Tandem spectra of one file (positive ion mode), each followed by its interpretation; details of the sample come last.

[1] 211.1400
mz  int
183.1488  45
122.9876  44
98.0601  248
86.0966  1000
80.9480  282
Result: Ranked ion formulas (unconfirmed): C6H19N4O4+ (score 0.28, explains 61%). Fragments with one fitting formula: 86.0966 C5H12N+. Possible markers: 86.0966 (leucine or isoleucine immonium). tR 3.4 min.

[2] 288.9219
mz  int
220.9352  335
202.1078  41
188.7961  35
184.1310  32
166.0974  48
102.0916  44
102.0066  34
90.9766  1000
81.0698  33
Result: Likely inorganic or metal-containing ion. tR 3.5 min.

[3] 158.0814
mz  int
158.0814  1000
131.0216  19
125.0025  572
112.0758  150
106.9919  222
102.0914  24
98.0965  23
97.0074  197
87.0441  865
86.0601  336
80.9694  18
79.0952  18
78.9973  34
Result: Tentative composition C7H12NO3+. tR 3.7 min.
Peaks: 86.0601 C4H8NO+ loss of C3H4O2 | 87.0441 C4H7O2+ loss of C3H5NO | 112.0758 C6H10NO+ loss of CH2O2 | 158.0814 C7H12NO3+ (precursor)

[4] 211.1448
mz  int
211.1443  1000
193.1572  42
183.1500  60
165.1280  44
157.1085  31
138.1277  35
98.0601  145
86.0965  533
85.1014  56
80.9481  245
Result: Tentatively Cyclo(proline-leucine), CC(C)CC1NC(=O)C2CCCN2C1=O or a related isomer (C11H18N2O2, [M+H]+). Class: Carboxylic acids and derivatives. tR 4.0 min.
Peaks: 85.1014 C6H13+ loss of C5H6N2O2 | 86.0965 C5H12N+ loss of C6H7NO2 | 98.0601 C5H8NO+ loss of C6H11NO | 138.1277 C9H16N+ loss of C2H3NO2 | 183.1500 C10H19N2O+ loss of CO | 211.1443 C11H19N2O2+ (precursor)
Possible structures for C11H18N2O2 [M+H]+ (probability): Cyclo(proline-leucine), CC(C)CC1NC(=O)C2CCCN2C1=O: 43% | none of these: 57%

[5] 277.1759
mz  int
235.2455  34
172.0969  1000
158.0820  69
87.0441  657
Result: Tentative composition C12H25N2O5+. tR 4.2 min.
Peaks: 87.0441 C4H7O2+ loss of C8H18N2O3 | 158.0820 C7H12NO3+ loss of C5H13NO2 | 172.0969 C8H14NO3+ loss of C4H11NO2

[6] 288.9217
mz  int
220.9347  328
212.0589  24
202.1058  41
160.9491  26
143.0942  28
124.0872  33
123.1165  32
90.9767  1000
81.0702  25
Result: Likely inorganic or metal-containing ion. tR 4.3 min.

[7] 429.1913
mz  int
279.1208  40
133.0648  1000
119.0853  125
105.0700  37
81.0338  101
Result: Tentative composition C24H29O7+. tR 4.4 min.
Peaks: 81.0338 C5H5O+ | 119.0853 C9H11+ | 133.0648 C9H9O+

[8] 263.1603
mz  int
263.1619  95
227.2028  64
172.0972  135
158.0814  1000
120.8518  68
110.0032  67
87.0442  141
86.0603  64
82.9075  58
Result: Tentative composition C11H23N2O5+. tR 4.6 min.
Peaks: 86.0603 C4H8NO+ loss of C7H15NO4 | 87.0442 C4H7O2+ loss of C7H16N2O3 | 158.0814 C7H12NO3+ loss of C4H11NO2 | 172.0972 C8H14NO3+ loss of C3H9NO2 | 263.1619 C11H23N2O5+ (precursor)
Possible structures (probability): NCCOCCOCCNC(=O)CCCC(=O)O as [M+H]+: 6% | 2-(butanoylamino)-5-ethoxy-5-oxopentanoic acid, CCCC(=O)NC(CCC(=O)OCC)C(=O)O as [M+NH4]+: 6% | none of these: 88%

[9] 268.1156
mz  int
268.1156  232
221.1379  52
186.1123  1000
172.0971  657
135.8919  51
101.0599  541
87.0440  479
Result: Tentative composition C11H19NNaO5+. Another ion of the same compound would help confirm this. tR 4.7 min.
Peaks: 87.0440 C4H7O2+ loss of C7H12NNaO3 | 101.0599 C5H9O2+ loss of C6H10NNaO3 | 172.0971 C8H14NO3+ loss of C3H5NaO2 | 186.1123 C9H16NO3+ loss of C2H3NaO2 | 268.1156 C11H19NNaO5+ (precursor)

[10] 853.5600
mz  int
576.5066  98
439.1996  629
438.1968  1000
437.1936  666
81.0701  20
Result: Tentative composition C43H83NO13P+. What was isolated is the M+1 isotope of that ion. tR 4.8 min.

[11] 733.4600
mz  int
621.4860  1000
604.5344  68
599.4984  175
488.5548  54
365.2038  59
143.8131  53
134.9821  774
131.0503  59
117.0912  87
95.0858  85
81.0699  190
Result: Fragments with one fitting formula: 117.0912 C6H13O2+, 95.0858 C7H11+, 81.0699 C6H9+. tR 5.0 min.

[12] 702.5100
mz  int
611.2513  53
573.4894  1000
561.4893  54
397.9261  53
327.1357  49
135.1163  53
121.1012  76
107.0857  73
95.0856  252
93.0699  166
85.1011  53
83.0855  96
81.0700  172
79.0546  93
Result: Tentatively CCC=CCC=CCC=CCCCCCCCC(=O)OC(COC(=O)CCCCCCCCCCCCCCC)COP(=O)(O)OC or a related isomer (C38H69O8P, [M+NH4]+). Class: Glycerophospholipids. tR 5.1 min.
Peaks: 79.0546 C6H7+ | 81.0700 C6H9+ | 83.0855 C6H11+ | 85.1011 C6H13+ | 93.0699 C7H9+ | 95.0856 C7H11+ | 107.0857 C8H11+ | 121.1012 C9H13+ | 135.1163 C10H15+ | 327.1357 C16H24O5P+ | 561.4893 C36H65O4+ loss of C2H8NO4P | 573.4894 C37H65O4+ loss of CH8NO4P
Possible structures for C38H69O8P [M+NH4]+ (probability): CCC=CCC=CCC=CCCCCCCCC(=O)OC(COC(=O)CCCCCCCCCCCCCCC)COP(=O)(O)OC: 59% | CCC=CCC=CCC=CCCCCCCCC(=O)OCC(COP(=O)(O)OC)OC(=O)CCCCCCCCCCCCCCC (in silico): 4% | none of these: 37%

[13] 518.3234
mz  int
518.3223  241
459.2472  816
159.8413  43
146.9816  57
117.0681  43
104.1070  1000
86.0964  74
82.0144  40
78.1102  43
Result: Probably LPC 16:0, C24H50NO7P, as [M+Na]+. tR 5.2 min.
Peaks: 86.0964 C5H12N+ | 104.1070 C5H14NO+ | 146.9816 C2H5NaO4P+ | 459.2472 C21H41NaO7P+ loss of C3H9N | 518.3223 C24H50NNaO7P+ (precursor)

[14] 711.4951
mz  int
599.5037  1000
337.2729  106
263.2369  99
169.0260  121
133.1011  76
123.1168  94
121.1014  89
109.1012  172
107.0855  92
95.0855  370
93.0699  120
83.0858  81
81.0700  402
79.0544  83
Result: Tentatively CCCCCC=CCC=CCCCCCCCC(=O)OCC(COP(=O)(O)OC)OC(=O)CCCCCCCC=CCC=CCCCCC or a related isomer (C40H71O8P, [M+H]+). Class: Glycerophospholipids. tR 5.4 min.
Peaks: 79.0544 C6H7+ | 81.0700 C6H9+ | 83.0858 C6H11+ | 93.0699 C7H9+ | 95.0855 C7H11+ | 107.0855 C8H11+ | 109.1012 C8H13+ | 121.1014 C9H13+ | 123.1168 C9H15+ | 133.1011 C10H13+ | 169.0260 C4H10O5P+ | 263.2369 C18H31O+ | 337.2729 C21H37O3+ | 599.5037 C39H67O4+ loss of CH5O4P
Possible structures for C40H71O8P [M+H]+ (probability): CCCCCC=CCC=CCCCCCCCC(=O)OCC(COP(=O)(O)OC)OC(=O)CCCCCCCC=CCC=CCCCCC: 57% | none of these: 43%

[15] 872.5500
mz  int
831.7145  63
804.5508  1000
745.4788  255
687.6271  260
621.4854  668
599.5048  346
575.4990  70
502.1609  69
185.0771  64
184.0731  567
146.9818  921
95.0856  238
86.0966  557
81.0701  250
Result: Fragments with one fitting formula: 95.0856 C7H11+, 86.0966 C5H12N+, 81.0701 C6H9+. tR 5.4 min.

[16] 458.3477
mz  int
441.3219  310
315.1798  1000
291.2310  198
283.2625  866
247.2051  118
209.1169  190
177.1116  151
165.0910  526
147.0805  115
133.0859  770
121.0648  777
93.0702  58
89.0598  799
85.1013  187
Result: Tentatively CCCCCCCCCc1ccc(OCCOCCOCCOCCOCCO)cc1 or a related isomer (C25H44O6, [M+NH4]+). Class: Benzene and substituted derivatives. tR 5.4 min.
Peaks: 85.1013 C6H13+ | 93.0702 C7H9+ | 121.0648 C8H9O+ | 147.0805 C10H11O+ | 165.0910 C10H13O2+ | 209.1169 C12H17O3+ | 247.2051 C17H27O+ | 283.2625 C18H35O2+ loss of C7H13NO4 | 315.1798 C16H27O6+ loss of C9H21N | 441.3219 C25H45O6+ loss of NH3
Possible structures for C25H44O6 [M+NH4]+ (probability): CCCCCCC(C)(C)c1ccc(OCCOCCOCCOCCOCCO)cc1: 28% | CCCCCCCCCc1ccc(OCCOCCOCCOCCOCCO)cc1: 14% | none of these: 58%

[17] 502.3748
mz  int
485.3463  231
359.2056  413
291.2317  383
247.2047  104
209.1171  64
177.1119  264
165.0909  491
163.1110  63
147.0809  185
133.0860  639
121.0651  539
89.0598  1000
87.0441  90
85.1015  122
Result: Tentatively CCCCCCCCCc1ccc(OCCOCCOCCOCCOCCOCCO)cc1 or a related isomer (C27H48O7, [M+NH4]+). Class: Benzene and substituted derivatives. tR 5.4 min.
Peaks: 85.1015 C6H13+ | 87.0441 C4H7O2+ | 121.0651 C8H9O+ | 147.0809 C10H11O+ | 163.1110 C11H15O+ | 165.0909 C10H13O2+ | 209.1171 C12H17O3+ | 247.2047 C17H27O+ | 359.2056 C18H31O7+ loss of C9H21N | 485.3463 C27H49O7+ loss of NH3
Possible structures for C27H48O7 [M+NH4]+ (probability): CCCCCCC(C)(C)c1ccc(OCCOCCOCCOCCOCCOCCO)cc1: 21% | CCCCCCCCCc1ccc(OCCOCCOCCOCCOCCOCCO)cc1: 14% | none of these: 65%

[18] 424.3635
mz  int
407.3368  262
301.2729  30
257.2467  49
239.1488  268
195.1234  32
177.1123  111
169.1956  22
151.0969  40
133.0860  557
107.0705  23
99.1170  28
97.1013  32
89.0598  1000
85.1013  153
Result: Likely Laureth-5, CCCCCCCCCCCCOCCOCCOCCOCCOCCO or a close isomer (C22H46O6, [M+NH4]+). Class: Organooxygen compounds. tR 5.5 min.
Peaks: 85.1013 C6H13+ | 151.0969 C6H15O4+ | 239.1488 C10H23O6+ loss of C12H27N | 407.3368 C22H47O6+ loss of NH3
Possible structures for C22H46O6 [M+NH4]+ (probability): Laureth-5, CCCCCCCCCCCCOCCOCCOCCOCCOCCO: 82% | none of these: 18%

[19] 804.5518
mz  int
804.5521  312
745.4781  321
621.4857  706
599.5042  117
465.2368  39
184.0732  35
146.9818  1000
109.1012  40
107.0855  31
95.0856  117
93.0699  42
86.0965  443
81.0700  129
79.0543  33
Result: Tentatively the lipid PC 36:4 (C44H80NO8P, [M+Na]+). tR 5.5 min.
Peaks: 81.0700 C6H9+ | 86.0965 C5H12N+ | 93.0699 C7H9+ | 95.0856 C7H11+ | 109.1012 C8H13+ | 146.9818 C2H5NaO4P+ | 745.4781 C41H71NaO8P+ loss of C3H9N | 804.5521 C44H80NNaO8P+ (precursor)

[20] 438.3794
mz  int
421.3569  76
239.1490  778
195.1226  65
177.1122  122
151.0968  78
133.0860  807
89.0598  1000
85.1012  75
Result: Likely formula C23H48O6 ([M+NH4]+, ion C23H52NO6+). Class: Organooxygen compounds. tR 5.6 min.
Peaks: 85.1012 C6H13+ | 151.0968 C6H15O4+ | 195.1226 C8H19O5+ | 239.1490 C10H23O6+ loss of C13H29N
Possible structures for C23H48O6 [M+NH4]+ (probability): 2-[2-[2-[2-(2-tridecoxyethoxy)ethoxy]ethoxy]ethoxy]ethanol, CCCCCCCCCCCCCOCCOCCOCCOCCOCCO: 20% | CCCCCCCCCCCC(C)OCCOCCOCCOCCOCCO (in silico): 11% | none of these: 69%

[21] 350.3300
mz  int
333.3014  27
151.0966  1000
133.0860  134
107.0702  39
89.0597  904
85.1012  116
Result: Fragments with one fitting formula: 133.0860 C6H13O3+, 89.0597 C4H9O2+, 85.1012 C6H13+. Possible markers: 89.0597 (polyethylene glycol unit). tR 5.6 min.

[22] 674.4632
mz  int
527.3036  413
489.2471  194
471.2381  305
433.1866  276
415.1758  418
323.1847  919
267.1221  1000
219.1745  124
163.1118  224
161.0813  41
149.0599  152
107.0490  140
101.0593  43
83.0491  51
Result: [M+NH4]+ of C39H60O8, probably CC(C)(C)c1cc(CCC(=O)OCC(CO)(CO)COC(=O)CCc2cc(C(C)(C)C)c(O)c(C(C)(C)C)c2)cc(C(C)(C)C)c1O. Class: Benzene and substituted derivatives. tR 5.6 min.
Peaks: 83.0491 C5H7O+ | 101.0593 C5H9O2+ | 107.0490 C7H7O+ hydroxybenzyl | 149.0599 C9H9O2+ | 161.0813 C7H13O4+ | 163.1118 C11H15O+ | 219.1745 C15H23O+ from *Cc1cc(C(C)(C)C)c(O)c(C(C)(C)C)c1 | 267.1221 C14H19O5+ | 323.1847 C18H27O5+ | 433.1866 C23H29O8+ | 489.2471 C27H37O8+ loss of C12H27N
Possible structures for C39H60O8 [M+NH4]+ (probability): CC(C)(C)c1cc(CCC(=O)OCC(CO)(CO)COC(=O)CCc2cc(C(C)(C)C)c(O)c(C(C)(C)C)c2)cc(C(C)(C)C)c1O: 77% | none of these: 23%

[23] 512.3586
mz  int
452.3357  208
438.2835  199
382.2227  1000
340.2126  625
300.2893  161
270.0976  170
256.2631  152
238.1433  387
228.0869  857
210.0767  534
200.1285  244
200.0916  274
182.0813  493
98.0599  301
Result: Likely formula C28H49NO7 ([M+H]+, ion C28H50NO7+). This scan alone may not settle the call. tR 5.6 min.
Peaks: 98.0599 C5H8NO+ | 182.0813 C9H12NO3+ | 200.0916 C9H14NO4+ | 200.1285 C10H18NO3+ | 210.0767 C10H12NO4+ | 228.0869 C10H14NO5+ | 238.1433 C13H20NO3+ | 256.2631 C16H34NO+ | 270.0976 C12H16NO6+ | 300.2893 C18H38NO2+ | 340.2126 C18H30NO5+ loss of C10H20O2 | 382.2227 C20H32NO6+ loss of C8H18O | 438.2835 C24H40NO6+ loss of C4H10O | 452.3357 C26H46NO5+ loss of C2H4O2

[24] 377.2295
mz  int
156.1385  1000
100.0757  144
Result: Fragments with one fitting formula: 156.1385 C9H18NO+, 100.0757 C5H10NO+. tR 5.7 min.

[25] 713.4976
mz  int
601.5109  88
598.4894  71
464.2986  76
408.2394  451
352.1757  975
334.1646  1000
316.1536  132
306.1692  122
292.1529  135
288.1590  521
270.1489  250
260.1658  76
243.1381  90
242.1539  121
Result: No annotation. tR 5.8 min.

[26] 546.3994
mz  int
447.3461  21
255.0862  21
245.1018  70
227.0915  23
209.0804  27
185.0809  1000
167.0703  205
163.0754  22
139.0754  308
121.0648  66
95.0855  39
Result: Tentative composition C27H57NNaO8+. Another ion of the same compound would help confirm this. tR 5.8 min.
Peaks: 121.0648 C8H9O+ | 139.0754 C8H11O2+ | 167.0703 C9H11O3+ | 185.0809 C9H13O4+ | 245.1018 C11H17O6+

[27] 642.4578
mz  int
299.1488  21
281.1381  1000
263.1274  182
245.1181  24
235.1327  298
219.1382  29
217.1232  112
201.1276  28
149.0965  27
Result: Tentative composition C35H64NO9+. Another ion of the same compound would help confirm this. tR 5.9 min.
Peaks: 217.1232 C14H17O2+ | 235.1327 C14H19O3+ | 263.1274 C15H19O4+ | 281.1381 C15H21O5+

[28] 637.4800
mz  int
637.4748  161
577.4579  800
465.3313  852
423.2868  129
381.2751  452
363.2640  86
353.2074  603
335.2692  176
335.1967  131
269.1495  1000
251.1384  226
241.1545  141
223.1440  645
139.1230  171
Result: Likely formula C36H64N2O7 ([M+H]+, ion C36H65N2O7+). Another ion of the same compound would help confirm this. tR 5.9 min.
Peaks: 139.1230 C8H15N2+ | 223.1440 C12H19N2O2+ | 241.1545 C12H21N2O3+ | 251.1384 C13H19N2O3+ | 269.1495 C13H21N2O4+ | 335.1967 C18H27N2O4+ | 335.2692 C20H35N2O2+ | 353.2074 C18H29N2O5+ | 363.2640 C21H35N2O3+ | 381.2751 C21H37N2O4+ | 423.2868 C23H39N2O5+ | 465.3313 C26H45N2O5+ loss of C10H20O2 | 577.4579 C34H61N2O5+ loss of C2H4O2 | 637.4748 C36H65N2O7+ (precursor)

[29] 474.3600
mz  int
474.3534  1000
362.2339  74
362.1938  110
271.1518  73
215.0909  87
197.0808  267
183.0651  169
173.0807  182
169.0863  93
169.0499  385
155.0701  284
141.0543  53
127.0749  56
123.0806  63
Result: Tentative composition C26H50NO6+. What was isolated is the M+2 isotope of that ion. tR 5.9 min.

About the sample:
Organism or sample type: Zea mays
Acquired on: Q-Exactive
Preparation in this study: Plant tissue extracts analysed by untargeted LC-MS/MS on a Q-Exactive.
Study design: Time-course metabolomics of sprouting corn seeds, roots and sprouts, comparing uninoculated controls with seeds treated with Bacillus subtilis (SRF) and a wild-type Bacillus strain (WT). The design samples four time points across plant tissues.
Sample metadata: material: root; treatment: uninoculated control; time: time point T4
Data set: Corn Time Laps II
